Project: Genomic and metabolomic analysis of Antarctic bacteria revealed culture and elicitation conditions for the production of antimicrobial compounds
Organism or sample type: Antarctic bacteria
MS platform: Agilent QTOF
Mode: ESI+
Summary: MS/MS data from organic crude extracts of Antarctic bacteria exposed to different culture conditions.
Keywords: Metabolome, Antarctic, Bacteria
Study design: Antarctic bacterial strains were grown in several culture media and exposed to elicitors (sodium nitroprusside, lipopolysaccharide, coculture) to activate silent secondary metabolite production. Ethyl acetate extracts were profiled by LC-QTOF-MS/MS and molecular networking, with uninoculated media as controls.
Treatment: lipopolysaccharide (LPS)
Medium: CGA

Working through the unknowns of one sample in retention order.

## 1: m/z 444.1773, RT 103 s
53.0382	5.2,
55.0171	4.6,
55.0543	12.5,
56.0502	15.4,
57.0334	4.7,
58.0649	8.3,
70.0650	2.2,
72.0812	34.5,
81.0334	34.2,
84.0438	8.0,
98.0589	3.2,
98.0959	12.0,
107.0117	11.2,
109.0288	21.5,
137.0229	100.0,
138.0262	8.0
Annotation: C22H26N3O7+; most likely C22H25N3O7 as [M+H]+. No structure assigned.
Assigned peaks: m/z 137.0229 C7H5O3+; m/z 109.0288 C6H5O2+; m/z 98.0959 C6H12N+; m/z 84.0438 C4H6NO+; m/z 81.0334 C5H5O+; m/z 72.0812 C4H10N+; m/z 58.0649 C3H8N+; m/z 57.0334 C3H5O+; m/z 56.0502 C3H6N+; m/z 55.0543 C4H7+; m/z 55.0171 C3H3O+; m/z 53.0382 C4H5+
Ranked candidates for C22H25N3O7 [M+H]+: Photobactin, CC1OC(c2cccc(O)c2O)=NC1C(=O)NCCCCNC(=O)c1cccc(O)c1O (53%); none of these (47%)

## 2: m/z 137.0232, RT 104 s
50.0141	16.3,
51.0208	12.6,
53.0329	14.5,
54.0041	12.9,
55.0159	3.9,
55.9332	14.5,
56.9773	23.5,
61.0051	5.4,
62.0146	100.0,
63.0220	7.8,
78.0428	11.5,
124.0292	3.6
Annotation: C7H5O3+; most likely C7H4O3 as [M+H]+. No structure assigned. A better scan would help confirm this.
Assigned peaks: m/z 63.0220 C5H3+ (C2H2O3 lost)
Ranked candidates for C7H4O3 [M+H]+: 2,3-dihydroxybicyclo[4.1.0]hepta-1(6),2,4-trien-7-one, O=c1c2ccc(O)c(O)c12 (8%); O=C1Oc2cccc(O)c21 (in silico) (6%); 1,2-benzodioxol-3-one, O=c1ooc2ccccc12 (5%); 2,5-dihydroxybicyclo[4.1.0]hepta-1,3,5-trien-7-one, O=c1c2c(O)ccc(O)c12 (5%); none of these (76%)

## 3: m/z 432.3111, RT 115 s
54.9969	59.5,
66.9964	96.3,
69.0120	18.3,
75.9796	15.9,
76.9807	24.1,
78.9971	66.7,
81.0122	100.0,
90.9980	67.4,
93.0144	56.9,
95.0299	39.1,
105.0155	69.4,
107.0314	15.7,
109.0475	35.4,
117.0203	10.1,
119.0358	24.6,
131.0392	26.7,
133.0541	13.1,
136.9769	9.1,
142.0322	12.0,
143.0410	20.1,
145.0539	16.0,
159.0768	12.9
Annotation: Tentative composition C26H42NO4+. A better scan would help confirm this. Much of the strong signal is not assigned to this ion.

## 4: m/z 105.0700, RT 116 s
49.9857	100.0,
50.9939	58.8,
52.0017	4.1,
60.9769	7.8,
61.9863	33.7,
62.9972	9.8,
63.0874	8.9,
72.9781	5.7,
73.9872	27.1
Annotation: Tentative composition C8H9+. Much of the strong signal is not assigned to this ion.

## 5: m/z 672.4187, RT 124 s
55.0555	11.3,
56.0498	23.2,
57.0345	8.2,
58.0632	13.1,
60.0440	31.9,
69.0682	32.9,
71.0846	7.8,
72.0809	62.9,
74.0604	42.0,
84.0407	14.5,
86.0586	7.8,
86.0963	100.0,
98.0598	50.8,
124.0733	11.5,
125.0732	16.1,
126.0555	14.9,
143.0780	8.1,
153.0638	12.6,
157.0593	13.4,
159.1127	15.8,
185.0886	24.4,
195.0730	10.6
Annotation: Small ions: 86.0963 C5H12N+, 86.0586 C4H8NO+, 74.0604 C3H8NO+, 72.0809 C4H10N+, 71.0846 C5H11+, 69.0682 C5H9+, 60.0440 C2H6NO+, 57.0345 C3H5O+, 56.0498 C3H6N+, 55.0555 C4H7+. Often a marker: 86.0963 (leucine or isoleucine immonium); isomers are possible. Formula: undetermined. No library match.

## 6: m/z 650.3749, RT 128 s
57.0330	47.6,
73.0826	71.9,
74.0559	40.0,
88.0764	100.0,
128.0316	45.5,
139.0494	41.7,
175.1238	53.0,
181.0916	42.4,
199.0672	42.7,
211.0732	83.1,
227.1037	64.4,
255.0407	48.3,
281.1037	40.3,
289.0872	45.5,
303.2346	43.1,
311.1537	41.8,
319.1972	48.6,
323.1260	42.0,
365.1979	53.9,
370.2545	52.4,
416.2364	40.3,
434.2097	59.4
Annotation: Small ions: 88.0764 C4H10NO+, 57.0330 C3H5O+. Formula: undetermined. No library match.

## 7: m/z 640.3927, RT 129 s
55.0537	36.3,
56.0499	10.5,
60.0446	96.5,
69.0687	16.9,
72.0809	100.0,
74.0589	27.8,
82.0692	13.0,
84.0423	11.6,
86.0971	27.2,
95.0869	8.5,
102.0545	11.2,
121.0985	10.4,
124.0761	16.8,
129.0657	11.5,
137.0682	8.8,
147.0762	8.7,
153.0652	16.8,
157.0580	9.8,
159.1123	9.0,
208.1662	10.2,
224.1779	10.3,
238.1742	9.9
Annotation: Small ions: 102.0545 C4H8NO2+, 86.0971 C5H12N+, 74.0589 C3H8NO+, 72.0809 C4H10N+, 69.0687 C5H9+, 60.0446 C2H6NO+, 56.0499 C3H6N+, 55.0537 C4H7+. Often a marker: 86.0971 (leucine or isoleucine immonium); isomers are possible. Formula: undetermined. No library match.

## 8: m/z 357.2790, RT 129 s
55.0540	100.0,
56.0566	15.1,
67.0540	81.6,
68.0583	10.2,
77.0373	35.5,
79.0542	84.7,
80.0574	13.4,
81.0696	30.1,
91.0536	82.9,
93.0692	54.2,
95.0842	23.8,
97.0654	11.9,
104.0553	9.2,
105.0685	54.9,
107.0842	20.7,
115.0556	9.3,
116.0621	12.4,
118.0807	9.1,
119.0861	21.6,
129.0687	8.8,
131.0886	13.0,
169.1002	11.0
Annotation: Tentative composition C24H37O2+.
Assigned peaks: m/z 169.1002 C13H13+; m/z 129.0687 C10H9+; m/z 119.0861 C9H11+; m/z 107.0842 C8H11+; m/z 105.0685 C8H9+; m/z 97.0654 C6H9O+; m/z 95.0842 C7H11+; m/z 93.0692 C7H9+; m/z 91.0536 C7H7+; m/z 81.0696 C6H9+; m/z 79.0542 C6H7+; m/z 77.0373 C6H5+; m/z 67.0540 C5H7+; m/z 55.0540 C4H7+

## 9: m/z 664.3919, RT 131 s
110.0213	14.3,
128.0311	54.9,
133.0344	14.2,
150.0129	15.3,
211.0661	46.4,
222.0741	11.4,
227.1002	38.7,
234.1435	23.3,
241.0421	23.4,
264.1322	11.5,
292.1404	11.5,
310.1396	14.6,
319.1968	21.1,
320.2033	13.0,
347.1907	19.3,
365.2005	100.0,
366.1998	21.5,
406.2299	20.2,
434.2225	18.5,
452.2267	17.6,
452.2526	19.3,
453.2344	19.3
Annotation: Tentative composition C31H55N5NaO9+. This ion alone may not settle the call.
Assigned peaks: m/z 128.0311 C3H7NNaO3+; m/z 110.0213 C3H5NNaO2+

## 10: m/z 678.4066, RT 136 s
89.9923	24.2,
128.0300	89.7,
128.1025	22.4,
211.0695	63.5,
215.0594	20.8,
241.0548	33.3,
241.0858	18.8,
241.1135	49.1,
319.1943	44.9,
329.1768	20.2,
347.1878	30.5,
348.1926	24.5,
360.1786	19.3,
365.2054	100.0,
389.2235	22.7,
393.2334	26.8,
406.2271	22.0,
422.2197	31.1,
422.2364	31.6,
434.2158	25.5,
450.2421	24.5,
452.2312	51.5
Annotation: C32H57N5NaO9+; most likely C32H57N5O9 as [M+Na]+. No structure assigned. This ion alone may not settle the call.
Assigned peaks: m/z 241.0858 C15H13O3+

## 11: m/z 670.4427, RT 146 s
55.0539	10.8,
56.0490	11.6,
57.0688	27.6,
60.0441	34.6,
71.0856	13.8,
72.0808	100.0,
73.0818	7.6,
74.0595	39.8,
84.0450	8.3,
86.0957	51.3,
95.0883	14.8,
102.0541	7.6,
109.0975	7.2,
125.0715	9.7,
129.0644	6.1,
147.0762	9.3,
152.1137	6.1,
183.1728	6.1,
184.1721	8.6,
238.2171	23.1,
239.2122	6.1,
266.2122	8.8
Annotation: [M+H]+ of C33H59N5O9; a weak lead is Stephensiolide I, CCCCCCCCCCCC(=O)NC1C(=O)NC(CO)C(=O)NC(CO)C(=O)NC(C(C)C)C(=O)NC(C(C)CC)C(=O)OC1C or something close to it. Class: Peptidomimetics.
Assigned peaks: m/z 266.2122 C16H28NO2+; m/z 239.2122 C14H27N2O+; m/z 238.2171 C15H28NO+; m/z 183.1728 C12H23O+; m/z 147.0762 C5H11N2O3+; m/z 129.0644 C5H9N2O2+; m/z 125.0715 C6H9N2O+; m/z 102.0541 C4H8NO2+; m/z 86.0957 C5H12N+; m/z 84.0450 C4H6NO+; m/z 74.0595 C3H8NO+; m/z 72.0808 C4H10N+; m/z 71.0856 C5H11+; m/z 60.0441 C2H6NO+; m/z 57.0688 C4H9+; m/z 56.0490 C3H6N+; m/z 55.0539 C4H7+
Ranked candidates for C33H59N5O9 [M+H]+: Stephensiolide I, CCCCCCCCCCCC(=O)NC1C(=O)NC(CO)C(=O)NC(CO)C(=O)NC(C(C)C)C(=O)NC(C(C)CC)C(=O)OC1C (37%); none of these (63%)

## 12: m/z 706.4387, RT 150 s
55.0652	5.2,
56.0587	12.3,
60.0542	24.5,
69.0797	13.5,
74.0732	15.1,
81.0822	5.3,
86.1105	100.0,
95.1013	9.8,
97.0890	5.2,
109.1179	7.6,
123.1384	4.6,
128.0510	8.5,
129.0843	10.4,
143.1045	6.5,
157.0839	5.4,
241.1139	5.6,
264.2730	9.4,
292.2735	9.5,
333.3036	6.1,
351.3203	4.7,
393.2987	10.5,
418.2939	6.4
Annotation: Tentative composition C34H61N5NaO9+. This ion alone may not settle the call.

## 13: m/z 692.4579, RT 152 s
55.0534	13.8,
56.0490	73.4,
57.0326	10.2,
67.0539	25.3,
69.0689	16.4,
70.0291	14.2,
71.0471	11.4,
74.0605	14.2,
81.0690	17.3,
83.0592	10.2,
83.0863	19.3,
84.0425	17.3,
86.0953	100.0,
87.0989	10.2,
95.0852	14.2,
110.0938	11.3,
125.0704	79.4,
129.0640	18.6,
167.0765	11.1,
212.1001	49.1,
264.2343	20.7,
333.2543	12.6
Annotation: Small ions: 86.0953 C5H12N+, 83.0863 C6H11+, 74.0605 C3H8NO+, 70.0291 C3H4NO+, 69.0689 C5H9+, 57.0326 C3H5O+, 56.0490 C3H6N+, 55.0534 C4H7+. Often a marker: 86.0953 (leucine or isoleucine immonium); isomers are possible. Formula: undetermined. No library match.

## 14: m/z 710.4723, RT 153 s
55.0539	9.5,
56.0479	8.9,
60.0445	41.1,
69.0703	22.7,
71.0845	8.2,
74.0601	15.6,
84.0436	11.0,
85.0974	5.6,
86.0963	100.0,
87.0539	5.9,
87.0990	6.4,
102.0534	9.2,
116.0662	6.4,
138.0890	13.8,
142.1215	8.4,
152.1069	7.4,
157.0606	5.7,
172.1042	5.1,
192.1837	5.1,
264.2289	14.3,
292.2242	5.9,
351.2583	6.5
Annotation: Small ions: 102.0534 C4H8NO2+, 87.0539 C3H7N2O+, 86.0963 C5H12N+, 74.0601 C3H8NO+, 71.0845 C5H11+, 69.0703 C5H9+, 60.0445 C2H6NO+, 56.0479 C3H6N+, 55.0539 C4H7+. Often a marker: 86.0963 (leucine or isoleucine immonium); isomers are possible. Formula: undetermined. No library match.

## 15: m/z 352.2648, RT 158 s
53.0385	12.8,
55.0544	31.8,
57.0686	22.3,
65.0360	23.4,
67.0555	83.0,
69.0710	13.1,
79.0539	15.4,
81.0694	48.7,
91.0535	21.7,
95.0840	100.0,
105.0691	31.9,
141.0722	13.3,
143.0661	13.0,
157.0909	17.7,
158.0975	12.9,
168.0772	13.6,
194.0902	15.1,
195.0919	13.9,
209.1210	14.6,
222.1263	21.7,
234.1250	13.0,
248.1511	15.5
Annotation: Small ions: 69.0710 C5H9+, 67.0555 C5H7+, 57.0686 C4H9+, 55.0544 C4H7+, 53.0385 C4H5+. Tentative formulas, best first: C21H38NOS+ (67% of fragment height). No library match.

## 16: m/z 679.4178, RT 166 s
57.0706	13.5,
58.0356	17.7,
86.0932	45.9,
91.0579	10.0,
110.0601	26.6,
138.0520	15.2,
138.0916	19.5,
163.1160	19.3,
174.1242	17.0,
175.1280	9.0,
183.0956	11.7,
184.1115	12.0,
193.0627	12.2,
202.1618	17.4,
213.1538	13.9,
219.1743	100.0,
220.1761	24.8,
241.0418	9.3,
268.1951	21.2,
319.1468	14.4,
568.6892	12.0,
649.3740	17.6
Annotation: The ion is C39H60NaO8+. This ion alone may not settle the call. Much of the strong signal is not assigned to this ion.

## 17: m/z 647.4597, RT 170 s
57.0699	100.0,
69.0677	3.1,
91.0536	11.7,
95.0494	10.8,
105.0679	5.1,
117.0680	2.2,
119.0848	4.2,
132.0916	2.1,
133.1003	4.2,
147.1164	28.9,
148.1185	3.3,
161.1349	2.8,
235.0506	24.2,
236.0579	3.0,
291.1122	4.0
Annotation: [M+H]+ of C42H63O3P; best candidate, uncertain: Irgafos 168, CC(C)(C)c1ccc(OP(Oc2ccc(C(C)(C)C)cc2C(C)(C)C)Oc2ccc(C(C)(C)C)cc2C(C)(C)C)c(C(C)(C)C)c1. Class: Benzene and substituted derivatives.
Assigned peaks: m/z 235.0506 C12H12O3P+; m/z 147.1164 C11H15+; m/z 133.1003 C10H13+; m/z 119.0848 C9H11+; m/z 105.0679 C8H9+; m/z 91.0536 C7H7+; m/z 57.0699 C4H9+
Ranked candidates for C42H63O3P [M+H]+: Irgafos 168, CC(C)(C)c1ccc(OP(Oc2ccc(C(C)(C)C)cc2C(C)(C)C)Oc2ccc(C(C)(C)C)cc2C(C)(C)C)c(C(C)(C)C)c1 (54%); none of these (46%)

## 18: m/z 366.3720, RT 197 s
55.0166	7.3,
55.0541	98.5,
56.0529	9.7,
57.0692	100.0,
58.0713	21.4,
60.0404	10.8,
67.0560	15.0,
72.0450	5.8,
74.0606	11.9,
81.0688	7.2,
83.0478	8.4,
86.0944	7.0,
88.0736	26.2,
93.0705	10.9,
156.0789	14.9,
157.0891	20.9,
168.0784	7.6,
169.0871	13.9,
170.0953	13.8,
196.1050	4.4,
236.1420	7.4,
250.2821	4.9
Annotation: Tentative formulas, best first: C24H48NO+ (65% of fragment height). The first would be C24H47NO as [M+H]+. If C24H48NO+: fragments: 93.0705 C7H9+, 83.0478 C5H7O+, 81.0688 C6H9+, 74.0606 C3H8NO+, 72.0450 C3H6NO+, 57.0692 C4H9+, 55.0541 C4H7+, 55.0166 C3H3O+. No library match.

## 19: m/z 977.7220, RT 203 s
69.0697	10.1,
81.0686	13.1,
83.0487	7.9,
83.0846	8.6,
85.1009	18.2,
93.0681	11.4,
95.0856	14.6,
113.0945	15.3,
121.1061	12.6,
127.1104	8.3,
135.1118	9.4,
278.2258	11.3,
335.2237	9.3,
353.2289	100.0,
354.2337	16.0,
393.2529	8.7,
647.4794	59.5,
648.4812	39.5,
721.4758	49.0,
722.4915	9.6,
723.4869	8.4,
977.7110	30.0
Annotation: Small ions: 95.0856 C7H11+, 85.1009 C6H13+, 83.0846 C6H11+, 69.0697 C5H9+. Formula: undetermined. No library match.

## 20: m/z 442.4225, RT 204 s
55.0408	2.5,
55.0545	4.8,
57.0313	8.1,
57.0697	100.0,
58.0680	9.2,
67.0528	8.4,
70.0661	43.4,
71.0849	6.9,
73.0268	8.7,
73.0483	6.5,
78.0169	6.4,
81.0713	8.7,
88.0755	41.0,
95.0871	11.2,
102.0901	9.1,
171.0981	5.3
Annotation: Tentative formulas, best first: C27H56NO3+ (70% of fragment height). The first would be C27H55NO3 as [M+H]+. If C27H56NO3+: assigned ions: 102.0901 C5H12NO+, 88.0755 C4H10NO+, 78.0169 CH4NO3+, 73.0268 C3H5O2+, 71.0849 C5H11+, 70.0661 C4H8N+, 67.0528 C5H7+, 57.0697 C4H9+, 55.0545 C4H7+. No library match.

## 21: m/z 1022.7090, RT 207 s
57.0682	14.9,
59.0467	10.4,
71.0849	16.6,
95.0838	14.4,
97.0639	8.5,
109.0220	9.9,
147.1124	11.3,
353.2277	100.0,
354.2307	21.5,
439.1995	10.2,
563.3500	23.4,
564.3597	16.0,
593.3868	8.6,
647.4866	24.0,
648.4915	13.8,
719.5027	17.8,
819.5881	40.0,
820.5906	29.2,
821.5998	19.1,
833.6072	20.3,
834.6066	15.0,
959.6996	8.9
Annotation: Small ions: 71.0849 C5H11+, 57.0682 C4H9+. Formula: undetermined. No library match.
